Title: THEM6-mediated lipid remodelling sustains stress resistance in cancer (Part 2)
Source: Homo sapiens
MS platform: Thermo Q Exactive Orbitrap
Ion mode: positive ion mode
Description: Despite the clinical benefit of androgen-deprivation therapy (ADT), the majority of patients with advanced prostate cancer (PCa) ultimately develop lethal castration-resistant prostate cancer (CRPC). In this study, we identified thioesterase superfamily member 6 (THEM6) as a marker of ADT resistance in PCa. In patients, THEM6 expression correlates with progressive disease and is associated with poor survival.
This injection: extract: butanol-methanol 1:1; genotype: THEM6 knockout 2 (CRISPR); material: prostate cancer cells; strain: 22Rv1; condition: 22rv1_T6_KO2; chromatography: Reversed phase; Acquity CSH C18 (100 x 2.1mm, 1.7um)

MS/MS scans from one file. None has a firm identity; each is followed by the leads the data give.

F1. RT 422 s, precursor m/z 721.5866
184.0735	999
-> Likely formula C39H81N2O7P ([M+H]+, ion C39H82N2O7P+). (p = 0.81).
Fragment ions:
m/z 184.0735 C5H15NO4P+

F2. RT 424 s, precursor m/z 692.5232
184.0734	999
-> Probably PC 29:0, C37H74NO8P, as [M+H]+. (p = 0.89).
Fragment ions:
m/z 184.0734 C5H15NO4P+

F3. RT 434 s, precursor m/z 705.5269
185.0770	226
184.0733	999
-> [M+H]+ of PC 30:1, C38H74NO8P. What was isolated is the M+1 isotope of that ion. (p = 0.91)

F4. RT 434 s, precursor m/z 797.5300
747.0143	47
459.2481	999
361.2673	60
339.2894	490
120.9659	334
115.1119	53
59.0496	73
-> Tentative composition C42H79NaO10P+.
Fragment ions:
m/z 59.0496 C3H7O+
m/z 115.1119 C7H15O+
m/z 339.2894 C21H39O3+
m/z 459.2481 C21H41NaO7P+

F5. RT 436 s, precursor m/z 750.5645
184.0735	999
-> Likely formula C40H80NO9P ([M+H]+, ion C40H81NO9P+). (p = 0.79).
Fragment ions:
m/z 184.0735 C5H15NO4P+

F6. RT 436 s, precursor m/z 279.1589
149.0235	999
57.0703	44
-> Likely formula C16H22O4 ([M+H]+, ion C16H23O4+). Class: Benzene and substituted derivatives. (p = 0.77).
Fragment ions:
m/z 57.0703 C4H9+
m/z 149.0235 C8H5O3+
Ranked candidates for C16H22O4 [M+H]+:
Dibutyl phthalate, CCCCOC(=O)c1ccccc1C(=O)OCCCC (0.47)
Octyl hydrogen phthalate, CCCCCCCCOC(=O)c1ccccc1C(=O)O (0.09)
Diisobutyl phthalate, CC(C)COC(=O)c1ccccc1C(=O)OCC(C)C (0.05)
Butyl isobutyl phthalate, CCCCOC(=O)c1ccccc1C(=O)OCC(C)C (0.05)
other (0.34)

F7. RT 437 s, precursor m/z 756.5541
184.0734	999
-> Likely formula C42H78NO8P ([M+H]+, ion C42H79NO8P+). Class: Glycerophospholipids. (p = 0.88).
Fragment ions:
m/z 184.0734 C5H15NO4P+

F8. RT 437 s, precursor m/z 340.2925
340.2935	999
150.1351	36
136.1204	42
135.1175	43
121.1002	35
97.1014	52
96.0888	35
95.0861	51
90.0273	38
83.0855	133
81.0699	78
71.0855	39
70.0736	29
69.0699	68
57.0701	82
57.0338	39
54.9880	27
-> Probably MG 18:1, C21H40O4, as [M+H-H2O]+. What was isolated is the M+1 isotope of that ion. (p = 0.83)

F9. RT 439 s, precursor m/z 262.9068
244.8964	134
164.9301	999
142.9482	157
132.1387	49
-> Reads as inorganic or metal-containing ion. (p = 0.80)

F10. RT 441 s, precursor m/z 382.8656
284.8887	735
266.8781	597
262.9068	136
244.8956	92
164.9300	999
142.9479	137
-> Reads as inorganic or metal-containing ion. (p = 0.80)

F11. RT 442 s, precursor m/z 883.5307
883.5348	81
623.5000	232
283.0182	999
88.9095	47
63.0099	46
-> Probably PI 36:3, C45H81O13P, as [M+Na]+. (p = 0.81).
Fragment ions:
m/z 283.0182 C6H13NaO9P+
m/z 883.5348 C45H81NaO13P+ precursor

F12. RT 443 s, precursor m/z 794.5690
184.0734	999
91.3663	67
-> Likely formula C45H80NO8P ([M+H]+, ion C45H81NO8P+). Class: Glycerophospholipids. (p = 0.90).
Fragment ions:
m/z 184.0734 C5H15NO4P+

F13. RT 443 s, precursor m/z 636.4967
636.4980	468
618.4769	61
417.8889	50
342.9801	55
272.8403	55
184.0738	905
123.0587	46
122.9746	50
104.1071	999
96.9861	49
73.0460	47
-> Tentatively the lipid LPC 26:0 (C34H70NO7P, [M+H]+). (p = 0.55).
Fragment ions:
m/z 104.1071 C5H14NO+
m/z 184.0738 C5H15NO4P+
m/z 636.4980 C34H71NO7P+ precursor

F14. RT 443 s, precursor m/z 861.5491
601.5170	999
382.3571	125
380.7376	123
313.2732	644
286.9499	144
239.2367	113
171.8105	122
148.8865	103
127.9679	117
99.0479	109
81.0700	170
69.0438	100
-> Probably PI 36:3, C45H81O13P, as [M+H]+. This ion alone may not settle the call. (p = 0.75).
Fragment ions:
m/z 81.0700 C6H9+
m/z 239.2367 C16H31O+
m/z 313.2732 C19H37O3+
m/z 601.5170 C39H69O4+

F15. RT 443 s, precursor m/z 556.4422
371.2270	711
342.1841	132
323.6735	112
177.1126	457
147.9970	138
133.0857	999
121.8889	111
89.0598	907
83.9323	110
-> [M+NH4]+ of C28H58O9; probably Octaethylene glycol monododecyl ether, CCCCCCCCCCCCOCCOCCOCCOCCOCCOCCOCCOCCO or a near isomer. (p = 0.74).
Fragment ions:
m/z 89.0598 C4H9O2+
m/z 133.0857 C6H13O3+
m/z 177.1126 C8H17O4+
m/z 371.2270 C16H35O9+
Ranked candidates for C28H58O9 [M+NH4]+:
Octaethylene glycol monododecyl ether, CCCCCCCCCCCCOCCOCCOCCOCCOCCOCCOCCOCCO (0.74)
other (0.26)

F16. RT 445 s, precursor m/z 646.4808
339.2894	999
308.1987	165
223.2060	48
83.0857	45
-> Tentative composition C35H69NO7P+. (p = 0.79).
Fragment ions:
m/z 83.0857 C6H11+
m/z 223.2060 C15H27O+
m/z 308.1987 C14H31NO4P+
m/z 339.2894 C21H39O3+

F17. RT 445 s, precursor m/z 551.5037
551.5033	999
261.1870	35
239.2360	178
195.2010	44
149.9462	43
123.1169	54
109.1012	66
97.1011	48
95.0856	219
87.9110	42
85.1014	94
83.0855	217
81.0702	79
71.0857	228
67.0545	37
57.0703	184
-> Tentative composition C35H67O4+.
Fragment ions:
m/z 57.0703 C4H9+
m/z 67.0545 C5H7+
m/z 71.0857 C5H11+
m/z 81.0702 C6H9+
m/z 83.0855 C6H11+
m/z 85.1014 C6H13+
m/z 95.0856 C7H11+
m/z 97.1011 C7H13+
m/z 109.1012 C8H13+
m/z 123.1169 C9H15+
m/z 551.5033 C35H67O4+ precursor

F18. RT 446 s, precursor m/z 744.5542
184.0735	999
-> Likely formula C41H78NO8P ([M+H]+, ion C41H79NO8P+). (p = 0.89).
Fragment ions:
m/z 184.0735 C5H15NO4P+

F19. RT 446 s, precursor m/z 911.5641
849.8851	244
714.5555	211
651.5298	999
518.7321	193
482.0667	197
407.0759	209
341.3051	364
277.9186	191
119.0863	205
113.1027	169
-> Probably PI 40:6, C49H83O13P, as [M+H]+. (p = 0.72).
Fragment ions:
m/z 119.0863 C9H11+
m/z 341.3051 C21H41O3+

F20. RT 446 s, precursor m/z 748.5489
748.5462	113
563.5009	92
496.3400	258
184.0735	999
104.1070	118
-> Tentatively the lipid PC 32:1;O (C40H78NO9P, [M+H]+). (p = 0.60).
Fragment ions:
m/z 104.1070 C5H14NO+
m/z 184.0735 C5H15NO4P+
m/z 496.3400 C24H51NO7P+
m/z 748.5462 C40H79NO9P+ precursor

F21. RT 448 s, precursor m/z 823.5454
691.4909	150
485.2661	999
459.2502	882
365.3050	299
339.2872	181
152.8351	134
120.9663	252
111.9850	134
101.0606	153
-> Tentative composition C44H81NaO10P+.
Fragment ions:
m/z 101.0606 C5H9O2+
m/z 339.2872 C19H40NaO3+
m/z 365.3050 C23H41O3+

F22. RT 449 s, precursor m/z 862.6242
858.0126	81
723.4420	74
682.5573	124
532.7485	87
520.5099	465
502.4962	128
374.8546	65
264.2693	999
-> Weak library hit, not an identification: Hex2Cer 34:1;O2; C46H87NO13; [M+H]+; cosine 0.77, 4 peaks. Formula: undetermined.
